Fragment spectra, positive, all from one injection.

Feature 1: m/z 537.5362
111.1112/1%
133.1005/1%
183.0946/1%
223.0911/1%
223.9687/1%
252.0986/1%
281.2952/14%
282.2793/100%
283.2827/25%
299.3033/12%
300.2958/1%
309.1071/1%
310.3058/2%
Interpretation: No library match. Tentative formulas, best first: C34H69N2O2+ (46% of fragment height). Observed at 11.0 min.

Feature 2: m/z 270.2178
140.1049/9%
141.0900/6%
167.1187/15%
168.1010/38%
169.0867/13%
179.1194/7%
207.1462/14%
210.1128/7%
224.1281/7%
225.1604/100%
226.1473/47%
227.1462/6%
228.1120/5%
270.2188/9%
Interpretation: Ion formula probably C14H28N3O2+. This scan alone may not settle the call. Observed at 11.4 min.

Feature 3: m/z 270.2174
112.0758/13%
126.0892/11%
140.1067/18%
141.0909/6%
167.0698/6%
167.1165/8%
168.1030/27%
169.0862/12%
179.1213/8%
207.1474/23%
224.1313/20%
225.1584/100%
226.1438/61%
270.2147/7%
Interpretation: Ion formula C14H28N3O2+; adduct and structure open. This scan alone may not settle the call. Observed at 12.0 min.

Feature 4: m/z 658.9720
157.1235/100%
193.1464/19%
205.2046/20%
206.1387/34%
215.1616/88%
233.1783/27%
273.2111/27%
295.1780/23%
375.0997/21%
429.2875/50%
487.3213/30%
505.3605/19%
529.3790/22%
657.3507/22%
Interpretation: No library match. No confident formula. Observed at 11.2 min.

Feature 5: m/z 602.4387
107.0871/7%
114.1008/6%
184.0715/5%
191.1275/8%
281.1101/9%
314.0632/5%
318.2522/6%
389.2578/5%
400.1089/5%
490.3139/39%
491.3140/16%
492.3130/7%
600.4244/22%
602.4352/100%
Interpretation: Ion formula probably C34H61NNaO6+. This scan alone may not settle the call. Observed at 11.0 min.

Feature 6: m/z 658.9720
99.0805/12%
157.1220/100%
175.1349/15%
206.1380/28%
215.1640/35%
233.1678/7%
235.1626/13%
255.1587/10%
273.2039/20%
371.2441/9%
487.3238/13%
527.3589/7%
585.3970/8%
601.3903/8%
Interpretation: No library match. No confident formula. Fragments with one fitting formula: 157.1220 C9H17O2+, 99.0805 C6H11O+. Observed at 11.3 min.

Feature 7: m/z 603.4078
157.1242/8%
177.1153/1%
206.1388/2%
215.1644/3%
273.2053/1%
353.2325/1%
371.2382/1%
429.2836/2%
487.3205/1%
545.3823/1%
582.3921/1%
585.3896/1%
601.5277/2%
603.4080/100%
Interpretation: Ion formula probably C30H60NaO10+. This scan alone may not settle the call. Observed at 10.8 min.

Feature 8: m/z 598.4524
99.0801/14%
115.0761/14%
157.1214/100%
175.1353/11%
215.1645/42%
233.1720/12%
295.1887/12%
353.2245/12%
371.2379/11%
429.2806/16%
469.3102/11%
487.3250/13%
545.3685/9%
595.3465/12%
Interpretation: Ion C30H64NO10+, likely [M+NH4]+ of C30H60O10; structure open. This ion alone may not settle the call. Observed at 10.7 min.

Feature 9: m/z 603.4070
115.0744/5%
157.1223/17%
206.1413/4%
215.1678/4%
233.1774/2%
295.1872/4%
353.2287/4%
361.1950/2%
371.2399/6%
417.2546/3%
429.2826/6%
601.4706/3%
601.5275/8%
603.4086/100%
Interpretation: Assigned ions: 371.2399 C18H36NaO6+, 157.1223 C9H17O2+. Ion C30H60NaO10+, likely [M+Na]+ of C30H60O10; structure open. Observed at 10.7 min.

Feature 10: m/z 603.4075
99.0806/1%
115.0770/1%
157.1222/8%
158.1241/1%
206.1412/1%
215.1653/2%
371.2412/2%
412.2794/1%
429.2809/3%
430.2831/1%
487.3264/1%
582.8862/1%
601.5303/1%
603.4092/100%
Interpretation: Ion C30H60NaO10+, likely [M+Na]+ of C30H60O10; structure open. This scan alone may not settle the call. Observed at 10.7 min.

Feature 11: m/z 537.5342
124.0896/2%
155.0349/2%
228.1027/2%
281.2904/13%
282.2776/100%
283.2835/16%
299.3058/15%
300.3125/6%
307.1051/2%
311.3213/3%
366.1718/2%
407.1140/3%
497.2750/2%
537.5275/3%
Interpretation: [M+H]+ of C34H68N2O2; a weak lead is N-[2-(hexadecanoylamino)ethyl]hexadecanamide, CCCCCCCCCCCCCCCC(=O)NCCNC(=O)CCCCCCCCCCCCCCC or something close to it. Likely class: Fatty Acyls. This scan alone may not settle the call. Observed at 11.2 min.
Chance of each structure for C34H68N2O2 [M+H]+: N-[2-(hexadecanoylamino)ethyl]hexadecanamide, CCCCCCCCCCCCCCCC(=O)NCCNC(=O)CCCCCCCCCCCCCCC: 0.65 | none of these: 0.35

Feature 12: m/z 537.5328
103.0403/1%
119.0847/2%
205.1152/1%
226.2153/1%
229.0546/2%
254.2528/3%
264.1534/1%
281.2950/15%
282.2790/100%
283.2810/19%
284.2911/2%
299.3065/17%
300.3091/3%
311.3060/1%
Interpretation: [M+H]+ of C34H68N2O2; a weak lead is N-[2-(hexadecanoylamino)ethyl]hexadecanamide, CCCCCCCCCCCCCCCC(=O)NCCNC(=O)CCCCCCCCCCCCCCC or something close to it. Likely class: Fatty Acyls. Observed at 11.0 min.
Chance of each structure for C34H68N2O2 [M+H]+: N-[2-(hexadecanoylamino)ethyl]hexadecanamide, CCCCCCCCCCCCCCCC(=O)NCCNC(=O)CCCCCCCCCCCCCCC: 0.68 | none of these: 0.32

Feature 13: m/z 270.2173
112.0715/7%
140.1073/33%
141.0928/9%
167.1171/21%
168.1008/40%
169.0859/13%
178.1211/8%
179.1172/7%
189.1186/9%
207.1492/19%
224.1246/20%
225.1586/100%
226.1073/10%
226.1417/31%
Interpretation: Peaks explained: 225.1586 C12H21N2O2+, 168.1008 C9H14NO2+, 140.1073 C8H14NO+. Ion formula probably C14H28N3O2+. Observed at 10.9 min.

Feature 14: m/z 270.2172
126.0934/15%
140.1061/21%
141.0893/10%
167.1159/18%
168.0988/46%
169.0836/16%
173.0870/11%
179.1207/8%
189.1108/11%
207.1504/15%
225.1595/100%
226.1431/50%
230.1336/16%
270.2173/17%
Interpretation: Ion formula C14H28N3O2+; adduct and structure open. This scan alone may not settle the call. Observed at 13.0 min.

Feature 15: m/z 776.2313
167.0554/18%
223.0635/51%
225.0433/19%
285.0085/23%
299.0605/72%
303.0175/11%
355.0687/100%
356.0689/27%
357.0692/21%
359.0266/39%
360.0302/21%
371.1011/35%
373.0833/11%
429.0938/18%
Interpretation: Reads as siloxane background ion. Observed at 11.1 min.

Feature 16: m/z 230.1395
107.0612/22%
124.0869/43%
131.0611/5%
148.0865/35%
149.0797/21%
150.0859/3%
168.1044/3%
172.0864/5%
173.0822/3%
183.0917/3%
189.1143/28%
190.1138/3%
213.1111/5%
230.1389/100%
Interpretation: Ion formula probably C12H16N5+. This spectrum alone may not be enough to confirm it. Observed at 13.1 min.

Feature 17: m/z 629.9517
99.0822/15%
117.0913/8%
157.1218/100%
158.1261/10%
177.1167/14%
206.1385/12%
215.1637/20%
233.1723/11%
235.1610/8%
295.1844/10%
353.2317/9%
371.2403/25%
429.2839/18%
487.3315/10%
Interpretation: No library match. No confident formula. Fragments with one fitting formula: 157.1218 C9H17O2+. Observed at 11.0 min.

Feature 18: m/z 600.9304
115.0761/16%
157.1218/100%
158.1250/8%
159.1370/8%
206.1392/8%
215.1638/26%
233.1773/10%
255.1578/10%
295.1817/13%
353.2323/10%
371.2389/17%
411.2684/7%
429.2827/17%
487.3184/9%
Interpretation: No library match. No confident formula. Fragments with one fitting formula: 157.1218 C9H17O2+. Observed at 10.7 min.

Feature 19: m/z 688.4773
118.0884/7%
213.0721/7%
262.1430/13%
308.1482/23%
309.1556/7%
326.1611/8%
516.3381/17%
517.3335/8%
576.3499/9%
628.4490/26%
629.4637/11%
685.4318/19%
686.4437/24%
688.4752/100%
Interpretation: Ion formula probably C40H66NO8+. This scan alone may not settle the call. Observed at 10.8 min.

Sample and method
Source: Staphylococcus aureus
Instrument: maXis
Extract: methanol-water (4:1)
Treatment: monoculture
Setting: anaerobic
Method: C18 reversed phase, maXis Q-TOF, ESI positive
Material: culture XAD16 extract
Medium: BHI with XAD16
Strain: JE2
Dataset: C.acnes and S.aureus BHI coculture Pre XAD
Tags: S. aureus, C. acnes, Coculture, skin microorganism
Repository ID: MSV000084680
